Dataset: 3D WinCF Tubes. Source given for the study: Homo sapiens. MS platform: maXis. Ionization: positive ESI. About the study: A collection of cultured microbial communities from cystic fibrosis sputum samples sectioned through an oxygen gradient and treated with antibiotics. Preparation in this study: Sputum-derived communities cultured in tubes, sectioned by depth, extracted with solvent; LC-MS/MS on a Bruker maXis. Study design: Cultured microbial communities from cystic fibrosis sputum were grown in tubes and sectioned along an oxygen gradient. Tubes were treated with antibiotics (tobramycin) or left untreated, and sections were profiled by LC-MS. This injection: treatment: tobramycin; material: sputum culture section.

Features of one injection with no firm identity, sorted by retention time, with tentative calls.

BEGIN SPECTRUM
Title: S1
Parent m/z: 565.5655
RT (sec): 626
78.0814: 0.09
135.1124: 0.09 (C5H15N2O2+)
167.0650: 0.07
202.1904: 0.07
203.1073: 0.08
212.8277: 0.08
213.8119: 0.07
235.8411: 0.09
267.2559: 0.08
272.9718: 0.08
281.2950: 0.22 (C18H37N2+)
282.2783: 0.90 (C18H36NO+)
283.2807: 0.22
294.2755: 0.09
299.3037: 0.29 (C18H39N2O+)
300.3066: 0.11
309.3259: 0.11 (C20H41N2+)
310.3084: 1.00 (C20H40NO+)
311.3100: 0.28
327.3347: 0.13 (C20H43N2O+)
328.3304: 0.11
328.3640: 0.08
364.4008: 0.08
398.1578: 0.07
402.2139: 0.08
416.3449: 0.07
430.9096: 0.08
433.3145: 0.09
452.3422: 0.08
480.3969: 0.09
497.3839: 0.08
531.4959: 0.07
547.4379: 0.07
548.4988: 0.08
563.5753: 0.07
565.5639: 0.10 (C36H73N2O2+ (precursor))
END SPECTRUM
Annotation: Ion formula probably C36H73N2O2+. (p = 0.65).
Structure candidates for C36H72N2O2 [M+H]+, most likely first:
N-[2-(hexadecanoylamino)ethyl]octadecanamide, CCCCCCCCCCCCCCCCCC(=O)NCCNC(=O)CCCCCCCCCCCCCCC: 38%
N-[4-(hexadecanoylamino)butyl]hexadecanamide, CCCCCCCCCCCCCCCC(=O)NCCCCNC(=O)CCCCCCCCCCCCCCC: 8%
none of these: 54%

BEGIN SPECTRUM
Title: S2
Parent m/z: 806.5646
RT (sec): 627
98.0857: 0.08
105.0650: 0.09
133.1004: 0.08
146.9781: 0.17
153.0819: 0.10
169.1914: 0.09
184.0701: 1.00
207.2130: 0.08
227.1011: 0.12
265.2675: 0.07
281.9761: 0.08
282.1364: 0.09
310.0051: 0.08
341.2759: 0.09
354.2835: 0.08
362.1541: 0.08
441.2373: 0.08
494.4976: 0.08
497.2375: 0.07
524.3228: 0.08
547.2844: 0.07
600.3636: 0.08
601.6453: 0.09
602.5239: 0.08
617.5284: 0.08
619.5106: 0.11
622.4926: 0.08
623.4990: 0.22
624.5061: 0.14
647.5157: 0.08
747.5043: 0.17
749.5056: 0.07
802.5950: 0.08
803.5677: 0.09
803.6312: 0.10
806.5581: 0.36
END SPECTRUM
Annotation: Ion formula probably C46H81NO8P+.

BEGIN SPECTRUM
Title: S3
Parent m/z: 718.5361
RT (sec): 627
95.0810: 0.07
98.0975: 0.06 (C6H12N+)
109.0942: 0.06
112.0821: 0.07
121.0946: 0.12
124.0094: 0.06
144.0739: 0.06
155.0014: 0.06
159.1195: 0.07
182.0986: 0.06
184.0697: 1.00
184.0992: 0.06
239.2296: 0.13
308.2913: 0.11 (C20H38NO+)
337.2740: 0.07 (C21H37O3+)
339.2897: 0.06 (C21H39O3+)
351.2109: 0.06
482.5254: 0.07 (C32H68NO+)
530.2364: 0.07
538.5121: 0.06
542.4958: 0.06
574.3599: 0.06
575.5030: 0.22 (C37H67O4+ (C2H10NO4P lost))
576.5020: 0.14
577.5198: 0.47 (C37H69O4+ (C2H8NO4P lost))
578.5168: 0.34
578.7083: 0.06
579.5187: 0.06
600.4415: 0.06
648.4873: 0.09
656.5711: 0.07
672.7136: 0.06
715.4741: 0.06
715.6665: 0.06
716.4601: 0.07
718.5400: 0.06 (C39H77NO8P+ (precursor))
END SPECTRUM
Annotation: Composition C39H77NO8P+; not identified further. Likely class: Glycerophospholipids. (p = 1.00)

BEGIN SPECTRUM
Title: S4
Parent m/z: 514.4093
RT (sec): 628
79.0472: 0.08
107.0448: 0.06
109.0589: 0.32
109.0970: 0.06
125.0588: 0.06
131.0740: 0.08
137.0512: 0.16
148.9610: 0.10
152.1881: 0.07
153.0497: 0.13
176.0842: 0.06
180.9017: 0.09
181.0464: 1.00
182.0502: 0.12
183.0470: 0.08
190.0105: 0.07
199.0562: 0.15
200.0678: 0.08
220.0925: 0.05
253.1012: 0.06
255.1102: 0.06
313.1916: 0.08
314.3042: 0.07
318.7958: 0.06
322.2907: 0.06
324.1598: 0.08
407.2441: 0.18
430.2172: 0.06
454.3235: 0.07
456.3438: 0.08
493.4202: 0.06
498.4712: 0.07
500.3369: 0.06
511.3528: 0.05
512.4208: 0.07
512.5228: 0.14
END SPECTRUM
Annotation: Ion formula probably C29H56NO6+. This scan alone may not settle the call. Some main peaks are unassigned, so the spectrum may be mixed.

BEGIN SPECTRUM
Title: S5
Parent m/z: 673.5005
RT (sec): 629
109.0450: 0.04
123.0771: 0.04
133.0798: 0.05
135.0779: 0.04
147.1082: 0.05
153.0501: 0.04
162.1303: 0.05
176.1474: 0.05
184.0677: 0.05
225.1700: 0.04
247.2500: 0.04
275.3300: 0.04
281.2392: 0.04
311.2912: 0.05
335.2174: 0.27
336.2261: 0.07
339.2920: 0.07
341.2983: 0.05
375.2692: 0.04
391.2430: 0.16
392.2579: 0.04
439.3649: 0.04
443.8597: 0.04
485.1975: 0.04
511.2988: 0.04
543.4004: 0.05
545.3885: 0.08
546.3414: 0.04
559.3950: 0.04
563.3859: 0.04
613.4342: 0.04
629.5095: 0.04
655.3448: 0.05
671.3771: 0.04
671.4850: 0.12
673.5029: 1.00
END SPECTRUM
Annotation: Ion formula probably C39H70NaO7+. Another ion of the same compound would help confirm this.

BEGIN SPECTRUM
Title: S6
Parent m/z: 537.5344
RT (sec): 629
91.0482: 0.09
101.0633: 0.07
121.0914: 0.07
124.0804: 0.06
132.0956: 0.07
135.0848: 0.07
139.0247: 0.07
166.0902: 0.06
174.1466: 0.06
212.2357: 0.07 (C14H30N+)
228.9143: 0.06
252.2638: 0.08
254.2415: 0.08
255.2403: 0.06 (C15H31N2O+)
256.2767: 0.07
264.2650: 0.06
281.2625: 0.08
281.2930: 0.15 (C18H37N2+)
282.2770: 1.00 (C18H36NO+)
283.2821: 0.24
284.3313: 0.06 (C19H42N+)
299.3043: 0.16 (C18H39N2O+)
300.3120: 0.06
301.3137: 0.06
308.1113: 0.06
311.3368: 0.07
327.1946: 0.08
355.7221: 0.06
441.2173: 0.07
458.4852: 0.06
477.3828: 0.08
491.3602: 0.06
497.2647: 0.06
500.2903: 0.06
520.5320: 0.07
522.5704: 0.08
END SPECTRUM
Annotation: Ion formula probably C34H69N2O2+. (p = 0.63).
Structure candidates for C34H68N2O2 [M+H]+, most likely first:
N-[2-(hexadecanoylamino)ethyl]hexadecanamide, CCCCCCCCCCCCCCCC(=O)NCCNC(=O)CCCCCCCCCCCCCCC: 29%
2-hexyl-N-[2-(2-hexyldecanoylamino)ethyl]decanamide, CCCCCCCCC(CCCCCC)C(=O)NCCNC(=O)C(CCCCCC)CCCCCCCC: 3%
none of these: 68%

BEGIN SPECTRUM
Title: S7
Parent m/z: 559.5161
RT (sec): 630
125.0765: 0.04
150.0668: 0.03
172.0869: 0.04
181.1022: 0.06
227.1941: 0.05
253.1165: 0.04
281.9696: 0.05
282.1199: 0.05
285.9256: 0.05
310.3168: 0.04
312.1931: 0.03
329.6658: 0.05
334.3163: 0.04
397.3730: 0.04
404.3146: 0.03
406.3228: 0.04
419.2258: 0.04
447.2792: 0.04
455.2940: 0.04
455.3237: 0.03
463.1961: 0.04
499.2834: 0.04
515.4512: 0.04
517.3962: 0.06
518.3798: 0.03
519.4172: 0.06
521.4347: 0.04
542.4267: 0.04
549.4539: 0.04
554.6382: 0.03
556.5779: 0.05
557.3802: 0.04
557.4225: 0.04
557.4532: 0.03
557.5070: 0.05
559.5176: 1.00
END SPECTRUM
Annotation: Composition C34H68N2NaO2+; not identified further. Another ion of the same compound would help confirm this.

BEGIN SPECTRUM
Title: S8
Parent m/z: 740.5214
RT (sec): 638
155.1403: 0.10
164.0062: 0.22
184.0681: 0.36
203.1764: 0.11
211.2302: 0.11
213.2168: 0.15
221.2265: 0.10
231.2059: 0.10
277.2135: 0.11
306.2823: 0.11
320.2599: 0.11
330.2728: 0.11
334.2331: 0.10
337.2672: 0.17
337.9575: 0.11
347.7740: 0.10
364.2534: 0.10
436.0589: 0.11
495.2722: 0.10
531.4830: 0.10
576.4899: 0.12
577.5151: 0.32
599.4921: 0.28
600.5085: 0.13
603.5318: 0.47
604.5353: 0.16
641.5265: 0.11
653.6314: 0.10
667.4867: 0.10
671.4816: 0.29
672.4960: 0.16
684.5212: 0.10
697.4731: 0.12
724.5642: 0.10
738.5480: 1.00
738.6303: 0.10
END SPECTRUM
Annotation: Ion formula probably C41H75NO8P+.

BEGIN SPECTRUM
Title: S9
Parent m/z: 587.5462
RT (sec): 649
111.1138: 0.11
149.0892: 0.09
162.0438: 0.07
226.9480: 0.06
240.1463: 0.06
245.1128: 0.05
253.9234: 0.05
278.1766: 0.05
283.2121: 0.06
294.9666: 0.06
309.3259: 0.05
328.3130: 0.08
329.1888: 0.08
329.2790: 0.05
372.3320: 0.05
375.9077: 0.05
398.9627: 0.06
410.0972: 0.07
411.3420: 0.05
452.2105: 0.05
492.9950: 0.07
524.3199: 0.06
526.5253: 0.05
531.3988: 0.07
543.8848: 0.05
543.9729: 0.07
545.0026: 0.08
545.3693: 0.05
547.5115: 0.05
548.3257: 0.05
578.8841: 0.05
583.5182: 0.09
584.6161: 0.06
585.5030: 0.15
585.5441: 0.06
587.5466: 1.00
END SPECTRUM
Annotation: Ion formula probably C36H72N2NaO2+. Another ion of the same compound would help confirm this.

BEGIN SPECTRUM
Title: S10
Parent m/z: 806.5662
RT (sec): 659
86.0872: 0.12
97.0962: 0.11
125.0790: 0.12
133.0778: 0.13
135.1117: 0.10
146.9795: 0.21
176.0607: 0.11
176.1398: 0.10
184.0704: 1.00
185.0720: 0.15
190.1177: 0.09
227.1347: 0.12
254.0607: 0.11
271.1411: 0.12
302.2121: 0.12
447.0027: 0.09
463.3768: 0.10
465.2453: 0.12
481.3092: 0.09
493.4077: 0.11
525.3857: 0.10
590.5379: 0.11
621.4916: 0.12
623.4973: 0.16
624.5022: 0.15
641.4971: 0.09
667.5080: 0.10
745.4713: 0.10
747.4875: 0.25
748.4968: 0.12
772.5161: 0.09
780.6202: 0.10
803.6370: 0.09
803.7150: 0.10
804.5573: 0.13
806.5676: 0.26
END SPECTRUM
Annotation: Ion formula probably C46H81NO8P+.

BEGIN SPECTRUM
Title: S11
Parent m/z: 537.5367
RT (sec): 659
48.0263: 0.10
133.0870: 0.09
202.2023: 0.09
231.9807: 0.13
239.1376: 0.06
254.2414: 0.09
264.2612: 0.07
264.7084: 0.08
268.1152: 0.08
275.0799: 0.06
281.3017: 0.23
282.2764: 1.00 (C18H36NO+)
283.2820: 0.08
283.2949: 0.11
283.3051: 0.20
295.1796: 0.06
299.3041: 0.23 (C18H39N2O+)
299.3334: 0.09
310.3141: 0.08
311.2847: 0.09
335.1553: 0.09
428.9901: 0.08
429.3360: 0.06
447.4315: 0.06
455.9739: 0.08
461.3251: 0.07
467.7904: 0.07
471.8060: 0.08
473.3703: 0.11
477.4792: 0.05 (C31H61N2O+ (C3H8O lost))
493.4254: 0.09
500.2577: 0.08
503.3748: 0.07
520.5057: 0.09 (C34H66NO2+ (NH3 lost))
521.2770: 0.07
534.4344: 0.08
END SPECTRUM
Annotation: Ion formula probably C34H69N2O2+. (p = 0.63).
Structure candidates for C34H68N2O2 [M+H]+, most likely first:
N-[2-(hexadecanoylamino)ethyl]hexadecanamide, CCCCCCCCCCCCCCCC(=O)NCCNC(=O)CCCCCCCCCCCCCCC: 37%
none of these: 63%

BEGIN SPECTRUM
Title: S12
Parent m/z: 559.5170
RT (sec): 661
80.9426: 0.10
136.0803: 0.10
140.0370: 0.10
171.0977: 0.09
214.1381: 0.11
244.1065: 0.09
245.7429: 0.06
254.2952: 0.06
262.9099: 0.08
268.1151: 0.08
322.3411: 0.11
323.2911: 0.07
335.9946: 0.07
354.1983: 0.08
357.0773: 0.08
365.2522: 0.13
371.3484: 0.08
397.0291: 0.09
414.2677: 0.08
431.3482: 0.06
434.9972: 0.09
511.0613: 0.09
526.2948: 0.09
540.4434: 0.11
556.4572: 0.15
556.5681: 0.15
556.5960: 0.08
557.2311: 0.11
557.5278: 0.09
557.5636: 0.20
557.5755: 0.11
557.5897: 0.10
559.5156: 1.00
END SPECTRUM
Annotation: Ion formula probably C34H68N2NaO2+. Another ion of the same compound would help confirm this.

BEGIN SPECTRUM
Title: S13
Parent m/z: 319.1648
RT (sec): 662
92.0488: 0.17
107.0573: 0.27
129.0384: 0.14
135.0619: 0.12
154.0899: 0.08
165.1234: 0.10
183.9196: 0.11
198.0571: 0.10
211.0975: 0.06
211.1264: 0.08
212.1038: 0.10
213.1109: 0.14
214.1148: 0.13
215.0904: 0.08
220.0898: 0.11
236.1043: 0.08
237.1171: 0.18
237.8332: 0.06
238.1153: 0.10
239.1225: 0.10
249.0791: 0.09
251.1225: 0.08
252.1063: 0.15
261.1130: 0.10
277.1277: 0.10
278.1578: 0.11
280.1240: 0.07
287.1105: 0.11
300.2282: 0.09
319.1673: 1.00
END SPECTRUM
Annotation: Ion formula probably C20H24NaO2+. Another ion of the same compound would help confirm this. Some main peaks are unassigned, so the spectrum may be mixed.

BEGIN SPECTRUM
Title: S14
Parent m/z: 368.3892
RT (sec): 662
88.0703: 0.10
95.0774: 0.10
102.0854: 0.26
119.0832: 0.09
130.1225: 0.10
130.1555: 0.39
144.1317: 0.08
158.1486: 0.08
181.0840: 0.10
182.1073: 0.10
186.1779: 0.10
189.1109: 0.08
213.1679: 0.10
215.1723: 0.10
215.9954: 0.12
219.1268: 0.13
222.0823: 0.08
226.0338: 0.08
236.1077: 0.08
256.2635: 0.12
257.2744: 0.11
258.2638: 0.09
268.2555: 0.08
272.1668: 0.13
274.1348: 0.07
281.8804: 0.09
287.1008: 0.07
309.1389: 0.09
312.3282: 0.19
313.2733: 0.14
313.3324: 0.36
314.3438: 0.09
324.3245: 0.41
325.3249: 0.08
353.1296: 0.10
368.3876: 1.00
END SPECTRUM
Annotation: Ion formula probably C24H50NO+.

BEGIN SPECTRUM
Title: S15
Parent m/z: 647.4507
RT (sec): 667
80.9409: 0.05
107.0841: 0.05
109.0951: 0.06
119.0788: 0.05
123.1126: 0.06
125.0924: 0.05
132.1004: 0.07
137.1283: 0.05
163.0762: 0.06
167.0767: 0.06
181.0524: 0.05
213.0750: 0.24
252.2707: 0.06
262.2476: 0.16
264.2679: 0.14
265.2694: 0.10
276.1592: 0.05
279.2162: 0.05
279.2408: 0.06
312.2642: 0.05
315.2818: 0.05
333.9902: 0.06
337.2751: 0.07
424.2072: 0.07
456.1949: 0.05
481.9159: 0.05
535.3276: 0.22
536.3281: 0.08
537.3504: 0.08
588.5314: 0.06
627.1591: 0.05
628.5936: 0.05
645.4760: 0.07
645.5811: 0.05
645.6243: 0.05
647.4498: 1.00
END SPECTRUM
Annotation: Ion formula probably C36H64NaO8+. Another ion of the same compound would help confirm this.

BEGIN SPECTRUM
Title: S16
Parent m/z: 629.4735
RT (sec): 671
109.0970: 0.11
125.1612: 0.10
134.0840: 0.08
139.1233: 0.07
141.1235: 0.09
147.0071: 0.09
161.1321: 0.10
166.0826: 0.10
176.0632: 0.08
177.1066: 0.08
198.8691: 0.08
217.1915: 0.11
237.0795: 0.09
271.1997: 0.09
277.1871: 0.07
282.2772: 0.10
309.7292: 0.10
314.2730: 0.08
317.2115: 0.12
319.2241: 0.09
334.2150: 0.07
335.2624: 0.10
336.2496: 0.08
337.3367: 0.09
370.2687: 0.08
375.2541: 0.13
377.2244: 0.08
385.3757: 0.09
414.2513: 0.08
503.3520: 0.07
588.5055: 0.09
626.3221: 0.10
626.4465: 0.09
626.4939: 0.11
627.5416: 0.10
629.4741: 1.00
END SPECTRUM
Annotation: Ion formula probably C37H66NaO6+. Another ion of the same compound would help confirm this.
